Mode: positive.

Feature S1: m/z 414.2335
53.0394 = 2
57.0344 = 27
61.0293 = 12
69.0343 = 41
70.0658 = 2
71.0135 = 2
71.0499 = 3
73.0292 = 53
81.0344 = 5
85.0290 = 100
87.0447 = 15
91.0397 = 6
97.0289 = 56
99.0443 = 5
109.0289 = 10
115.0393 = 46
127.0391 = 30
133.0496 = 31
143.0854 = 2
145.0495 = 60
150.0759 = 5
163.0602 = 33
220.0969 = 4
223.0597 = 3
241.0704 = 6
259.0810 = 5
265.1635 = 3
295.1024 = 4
Tentatively hexyl 6-O-pentopyranosylhexopyranoside, CCCCCCOC1OC(COC2OCC(O)C(O)C2O)C(O)C(O)C1O or a related isomer (C17H32O10, [M+NH4]+). Likely class: Fatty Acyls. (p = 0.62). CE 27.5.
Annotated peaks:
57.0344 C3H5O+
61.0293 C2H5O2+
69.0343 C4H5O+
73.0292 C3H5O2+
81.0344 C5H5O+
85.0290 C4H5O2+
87.0447 C4H7O2+
91.0397 C3H7O3+
97.0289 C5H5O2+
99.0443 C5H7O2+
109.0289 C6H5O2+
115.0393 C5H7O3+
127.0391 C6H7O3+
133.0496 C5H9O4+
145.0495 C6H9O4+
150.0759 C5H12NO4+
163.0602 C6H11O5+
220.0969 C12H14NO3+
Structure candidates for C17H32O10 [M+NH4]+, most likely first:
hexyl 6-O-pentopyranosylhexopyranoside, CCCCCCOC1OC(COC2OCC(O)C(O)C2O)C(O)C(O)C1O 0.62
1-Hexanol arabinosylglucoside, CCCCCCOC1OC(COC2OC(CO)C(O)C2O)C(O)C(O)C1O 0.03
other 0.35

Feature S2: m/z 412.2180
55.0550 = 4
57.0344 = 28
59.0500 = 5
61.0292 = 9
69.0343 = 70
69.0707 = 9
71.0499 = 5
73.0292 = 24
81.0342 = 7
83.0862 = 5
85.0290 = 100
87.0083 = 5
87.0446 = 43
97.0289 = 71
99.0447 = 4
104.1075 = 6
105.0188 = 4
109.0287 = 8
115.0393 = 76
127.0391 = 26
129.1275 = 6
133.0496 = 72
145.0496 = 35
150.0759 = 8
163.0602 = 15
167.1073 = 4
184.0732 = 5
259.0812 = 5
Tentatively CC(C)=CCCOC1OC(COC2OCC(O)(CO)C2O)C(O)C(O)C1O or a related isomer (C17H30O10, [M+NH4]+). Likely class: Fatty Acyls. (p = 0.52). CE 27.5.
Annotated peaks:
55.0550 C4H7+
57.0344 C3H5O+
59.0500 C3H7O+
61.0292 C2H5O2+
69.0343 C4H5O+
69.0707 C5H9+
71.0499 C4H7O+
73.0292 C3H5O2+
81.0342 C5H5O+
83.0862 C6H11+
85.0290 C4H5O2+
87.0083 C3H3O3+
87.0446 C4H7O2+
97.0289 C5H5O2+
99.0447 C5H7O2+
105.0188 C3H5O4+
109.0287 C6H5O2+
115.0393 C5H7O3+
127.0391 C6H7O3+
129.1275 C8H17O+
133.0496 C5H9O4+
145.0496 C6H9O4+
150.0759 C5H12NO4+
163.0602 C6H11O5+
167.1073 C10H15O2+

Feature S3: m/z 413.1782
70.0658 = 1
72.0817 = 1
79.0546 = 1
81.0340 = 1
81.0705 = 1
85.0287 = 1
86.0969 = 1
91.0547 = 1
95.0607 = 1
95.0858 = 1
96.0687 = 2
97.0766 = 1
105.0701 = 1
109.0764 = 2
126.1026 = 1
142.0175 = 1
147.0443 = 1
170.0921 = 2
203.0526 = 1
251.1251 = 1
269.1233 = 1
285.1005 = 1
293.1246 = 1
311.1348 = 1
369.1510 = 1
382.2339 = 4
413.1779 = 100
Mass differences fit C6H10O5 to 251.1251. Fragments with one fitting formula: 170.0921 C7H12N3O2+, 126.1026 C6H12N3+, 109.0764 C6H9N2+, 105.0701 C8H9+, 97.0766 C5H9N2+, 95.0858 C7H11+, 95.0607 C5H7N2+, 91.0547 C7H7+, 86.0969 C5H12N+, 85.0287 C4H5O2+, 81.0340 C5H5O+, 79.0546 C6H7+. CE 27.5.

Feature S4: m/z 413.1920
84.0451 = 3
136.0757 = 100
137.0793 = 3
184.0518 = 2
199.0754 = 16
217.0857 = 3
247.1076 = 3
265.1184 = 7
Ranked ion formulas (unconfirmed): C19H29N2O8+ 0.69. Under C19H29N2O8+: fragments: 265.1184 C13H17N2O4+, 199.0754 C13H11O2+, 136.0757 C8H10NO+. CE 27.5.

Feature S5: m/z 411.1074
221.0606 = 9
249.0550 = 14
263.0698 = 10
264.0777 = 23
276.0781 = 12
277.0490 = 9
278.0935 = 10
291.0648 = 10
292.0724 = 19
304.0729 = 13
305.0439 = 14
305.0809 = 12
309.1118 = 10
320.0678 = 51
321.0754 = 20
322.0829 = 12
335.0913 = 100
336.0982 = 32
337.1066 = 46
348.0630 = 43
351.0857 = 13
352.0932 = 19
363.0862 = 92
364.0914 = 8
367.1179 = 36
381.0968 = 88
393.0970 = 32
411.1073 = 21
Tentatively 6'-Hydroxyjusticidin A, COc1cc2c(OC)c3c(c(-c4cc5c(cc4O)OCO5)c2cc1OC)C(=O)OC3 or a related isomer (C22H18O8, [M+H]+). Likely class: Arylnaphthalene lignans. (p = 0.50). CE 27.5.
Annotated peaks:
221.0606 C15H9O2+
249.0550 C16H9O3+
263.0698 C17H11O3+
264.0777 C17H12O3+•
276.0781 C18H12O3+•
277.0490 C17H9O4+
291.0648 C18H11O4+
292.0724 C18H12O4+•
304.0729 C19H12O4+•
305.0809 C19H13O4+
309.1118 C19H17O4+
320.0678 C19H12O5+•
321.0754 C19H13O5+
335.0913 C20H15O5+
337.1066 C20H17O5+
348.0630 C20H12O6+•
351.0857 C20H15O6+
363.0862 C21H15O6+
367.1179 C21H19O6+
381.0968 C21H17O7+
393.0970 C22H17O7+
411.1073 C22H19O8+ (precursor)

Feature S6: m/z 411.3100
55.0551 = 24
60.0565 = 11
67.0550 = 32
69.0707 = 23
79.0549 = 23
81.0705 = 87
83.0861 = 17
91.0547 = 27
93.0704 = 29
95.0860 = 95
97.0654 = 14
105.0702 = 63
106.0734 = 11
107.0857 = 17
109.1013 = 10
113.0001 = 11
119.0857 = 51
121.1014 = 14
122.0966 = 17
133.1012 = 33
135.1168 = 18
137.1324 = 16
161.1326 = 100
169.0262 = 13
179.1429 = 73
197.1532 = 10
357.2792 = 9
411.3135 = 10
C24H43O5+; most likely C24H42O5 as [M+H]+. No structure assigned. (p = 0.76). CE 27.5.
Annotated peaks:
55.0551 C4H7+
67.0550 C5H7+
69.0707 C5H9+
79.0549 C6H7+
81.0705 C6H9+
83.0861 C6H11+
91.0547 C7H7+
93.0704 C7H9+
95.0860 C7H11+
97.0654 C6H9O+
105.0702 C8H9+
107.0857 C8H11+
109.1013 C8H13+
119.0857 C9H11+
121.1014 C9H13+
133.1012 C10H13+
135.1168 C10H15+
137.1324 C10H17+
161.1326 C12H17+
179.1429 C12H19O+
197.1532 C12H21O2+
357.2792 C24H37O2+
411.3135 C24H43O5+ (precursor)

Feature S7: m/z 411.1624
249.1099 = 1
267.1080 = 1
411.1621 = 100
Tentative composition C18H28NaO9+. (p = 0.89). CE 27.5.
Annotated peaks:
249.1099 C12H18NaO4+
267.1080 C10H19O8+
411.1621 C18H28NaO9+ (precursor)

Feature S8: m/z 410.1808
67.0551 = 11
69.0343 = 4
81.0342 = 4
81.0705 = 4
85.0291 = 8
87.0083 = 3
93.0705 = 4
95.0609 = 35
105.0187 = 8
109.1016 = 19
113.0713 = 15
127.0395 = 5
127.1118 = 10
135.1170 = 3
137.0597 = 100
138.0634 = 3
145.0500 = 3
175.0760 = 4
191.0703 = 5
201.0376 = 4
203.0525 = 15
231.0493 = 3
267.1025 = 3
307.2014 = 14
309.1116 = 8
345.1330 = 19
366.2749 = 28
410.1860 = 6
Fragments with one fitting formula: 127.1118 C8H15O+, 127.0395 C6H7O3+, 113.0713 C5H9N2O+, 109.1016 C8H13+, 105.0187 C3H5O4+, 95.0609 C5H7N2+. CE 27.5.

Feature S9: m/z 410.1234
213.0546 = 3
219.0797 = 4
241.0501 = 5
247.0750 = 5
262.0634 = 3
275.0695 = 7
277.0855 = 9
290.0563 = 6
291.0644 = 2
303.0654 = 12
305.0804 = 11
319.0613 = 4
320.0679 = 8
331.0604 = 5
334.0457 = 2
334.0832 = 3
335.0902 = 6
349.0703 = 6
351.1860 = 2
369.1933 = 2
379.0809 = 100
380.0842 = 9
Tentative composition C22H20NO7+. (p = 0.83). CE 27.5.
Annotated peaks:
219.0797 C16H11O+
241.0501 C14H9O4+
247.0750 C17H11O2+
277.0855 C18H13O3+
303.0654 C19H11O4+
305.0804 C19H13O4+
331.0604 C20H11O5+
349.0703 C20H13O6+
379.0809 C21H15O7+

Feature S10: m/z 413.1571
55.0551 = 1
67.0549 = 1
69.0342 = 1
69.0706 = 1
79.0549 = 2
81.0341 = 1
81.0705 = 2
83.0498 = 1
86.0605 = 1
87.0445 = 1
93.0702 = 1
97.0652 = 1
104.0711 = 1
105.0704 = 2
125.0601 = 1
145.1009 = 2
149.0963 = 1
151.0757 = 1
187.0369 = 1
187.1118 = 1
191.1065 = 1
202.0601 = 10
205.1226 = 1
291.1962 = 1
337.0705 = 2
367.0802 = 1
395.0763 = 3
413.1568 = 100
C21H26NaO7+; most likely C21H26O7 as [M+Na]+. No structure assigned. (p = 0.76). CE 27.5.
Annotated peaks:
55.0551 C4H7+
67.0549 C5H7+
69.0342 C4H5O+
69.0706 C5H9+
79.0549 C6H7+
81.0341 C5H5O+
81.0705 C6H9+
83.0498 C5H7O+
87.0445 C4H7O2+
93.0702 C7H9+
97.0652 C6H9O+
105.0704 C8H9+
125.0601 C7H9O2+
145.1009 C11H13+
149.0963 C10H13O+
151.0757 C9H11O2+
187.0369 C9H8NaO3+
187.1118 C13H15O+
191.1065 C12H15O2+
202.0601 C10H11NaO3+•
205.1226 C13H17O2+
413.1568 C21H26NaO7+ (precursor)
Structure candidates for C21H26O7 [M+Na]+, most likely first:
Salvinorin B, COC(=O)C1CC(O)C(=O)C2C1(C)CCC1C(=O)OC(c3ccoc3)CC12C 0.10
C=CCC1=C(O)C2=C(C(=O)C1=O)C1(C)CCCC(C)(COC=O)C1C(O)C2O 0.06
other 0.84

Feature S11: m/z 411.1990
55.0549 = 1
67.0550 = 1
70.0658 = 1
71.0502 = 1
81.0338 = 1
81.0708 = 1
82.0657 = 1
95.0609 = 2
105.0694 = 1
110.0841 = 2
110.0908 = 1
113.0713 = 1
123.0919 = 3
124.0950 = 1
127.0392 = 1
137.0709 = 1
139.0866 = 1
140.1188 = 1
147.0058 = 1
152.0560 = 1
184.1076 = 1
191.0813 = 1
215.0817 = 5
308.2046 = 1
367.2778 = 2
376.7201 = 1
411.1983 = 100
Fragments with one fitting formula: 140.1188 C7H14N3+, 139.0866 C7H11N2O+, 137.0709 C7H9N2O+, 127.0392 C6H7O3+, 123.0919 C7H11N2+, 113.0713 C5H9N2O+, 95.0609 C5H7N2+, 82.0657 C5H8N+, 81.0338 C5H5O+. CE 27.5.

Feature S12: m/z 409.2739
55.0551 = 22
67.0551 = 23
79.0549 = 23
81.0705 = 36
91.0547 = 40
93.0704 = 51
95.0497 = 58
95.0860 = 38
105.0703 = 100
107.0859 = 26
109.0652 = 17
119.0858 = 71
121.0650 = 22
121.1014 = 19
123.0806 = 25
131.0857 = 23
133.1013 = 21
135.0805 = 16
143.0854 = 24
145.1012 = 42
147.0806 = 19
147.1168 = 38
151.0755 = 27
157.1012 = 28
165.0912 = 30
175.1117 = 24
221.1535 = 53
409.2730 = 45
C27H37O3+; most likely C27H36O3 as [M+H]+. No structure assigned. (p = 0.80). CE 27.5.
Annotated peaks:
55.0551 C4H7+
67.0551 C5H7+
79.0549 C6H7+
81.0705 C6H9+
91.0547 C7H7+
93.0704 C7H9+
95.0497 C6H7O+
95.0860 C7H11+
105.0703 C8H9+
107.0859 C8H11+
109.0652 C7H9O+
119.0858 C9H11+
121.0650 C8H9O+
121.1014 C9H13+
123.0806 C8H11O+
131.0857 C10H11+
133.1013 C10H13+
135.0805 C9H11O+
143.0854 C11H11+
145.1012 C11H13+
147.0806 C10H11O+
147.1168 C11H15+
151.0755 C9H11O2+
157.1012 C12H13+
165.0912 C10H13O2+
175.1117 C12H15O+
221.1535 C14H21O2+
409.2730 C27H37O3+ (precursor)
Structure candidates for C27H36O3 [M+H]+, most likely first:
Apo-10'-violaxanthal, CC(C=CC=O)=CC=CC=C(C)C=CC=C(C)C=CC12OC1(C)CC(O)CC2(C)C 0.23
CC(C=CC=O)=CC=CC=C(C)C=CC=C(C)C1C=C2C(C)(C)CC(O)CC2(C)O1 (in silico) 0.05
CC(=O)CCCC(C)(C)C(=O)C=CC(C)=CC=CC(C)=CC=CC=C(C)C=CC=O 0.03
other 0.69

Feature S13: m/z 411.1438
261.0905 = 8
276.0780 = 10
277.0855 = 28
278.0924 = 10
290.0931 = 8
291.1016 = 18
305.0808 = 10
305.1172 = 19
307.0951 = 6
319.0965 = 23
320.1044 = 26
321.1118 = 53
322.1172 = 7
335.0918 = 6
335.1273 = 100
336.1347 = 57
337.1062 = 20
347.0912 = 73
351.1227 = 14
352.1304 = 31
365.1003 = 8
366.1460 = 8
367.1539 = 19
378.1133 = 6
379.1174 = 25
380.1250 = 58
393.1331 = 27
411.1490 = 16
Tentatively COc1ccc(-c2c3c(cc4c(OC)c(OC)c(OC)cc24)C(=O)OC3)cc1OC or a related isomer (C23H22O7, [M+H]+). Likely class: Arylnaphthalene lignans. (p = 0.50). CE 27.5.
Annotated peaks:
261.0905 C18H13O2+
276.0780 C18H12O3+•
277.0855 C18H13O3+
291.1016 C19H15O3+
305.0808 C19H13O4+
305.1172 C20H17O3+
319.0965 C20H15O4+
320.1044 C20H16O4+•
321.1118 C20H17O4+
335.0918 C20H15O5+
335.1273 C21H19O4+
347.0912 C21H15O5+
351.1227 C21H19O5+
352.1304 C21H20O5+•
367.1539 C22H23O5+
379.1174 C22H19O6+
380.1250 C22H20O6+•
393.1331 C23H21O6+
411.1490 C23H23O7+ (precursor)

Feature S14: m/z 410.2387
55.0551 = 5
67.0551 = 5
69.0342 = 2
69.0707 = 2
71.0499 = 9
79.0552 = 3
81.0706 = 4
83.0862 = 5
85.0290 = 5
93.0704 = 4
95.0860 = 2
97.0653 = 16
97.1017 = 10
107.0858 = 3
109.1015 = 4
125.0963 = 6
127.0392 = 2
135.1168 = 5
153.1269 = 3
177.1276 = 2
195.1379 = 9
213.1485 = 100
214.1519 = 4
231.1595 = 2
Tentative composition C18H36NO9+. (p = 0.61). CE 27.5.
Annotated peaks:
55.0551 C4H7+
67.0551 C5H7+
71.0499 C4H7O+
81.0706 C6H9+
83.0862 C6H11+
85.0290 C4H5O2+
93.0704 C7H9+
97.0653 C6H9O+
97.1017 C7H13+
125.0963 C8H13O+
135.1168 C10H15+
195.1379 C12H19O2+
213.1485 C12H21O3+

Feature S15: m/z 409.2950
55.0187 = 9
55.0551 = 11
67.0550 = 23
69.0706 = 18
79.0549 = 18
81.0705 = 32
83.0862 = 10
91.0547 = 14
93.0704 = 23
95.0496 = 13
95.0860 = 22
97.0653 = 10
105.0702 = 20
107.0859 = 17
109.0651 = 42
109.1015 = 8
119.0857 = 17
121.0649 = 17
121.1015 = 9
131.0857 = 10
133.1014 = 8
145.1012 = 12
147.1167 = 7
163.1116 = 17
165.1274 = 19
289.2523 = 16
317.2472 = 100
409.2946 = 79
C24H41O5+; most likely C24H40O5 as [M+H]+. No structure assigned. Likely class: Fatty Acyls. (p = 0.77). CE 27.5.
Annotated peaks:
55.0187 C3H3O+
55.0551 C4H7+
67.0550 C5H7+
69.0706 C5H9+
79.0549 C6H7+
81.0705 C6H9+
83.0862 C6H11+
91.0547 C7H7+
93.0704 C7H9+
95.0496 C6H7O+
95.0860 C7H11+
97.0653 C6H9O+
105.0702 C8H9+
107.0859 C8H11+
109.0651 C7H9O+
109.1015 C8H13+
119.0857 C9H11+
121.0649 C8H9O+
121.1015 C9H13+
131.0857 C10H11+
133.1014 C10H13+
145.1012 C11H13+
147.1167 C11H15+
163.1116 C11H15O+
165.1274 C11H17O+
289.2523 C20H33O+
317.2472 C21H33O2+
409.2946 C24H41O5+ (precursor)

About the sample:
Species named by the depositors: Rostellularia procumbens
Instrument: Q Exactive
Title: Reference metabolome of Rostellularia procumbens, several tissues, redundant spectra removed
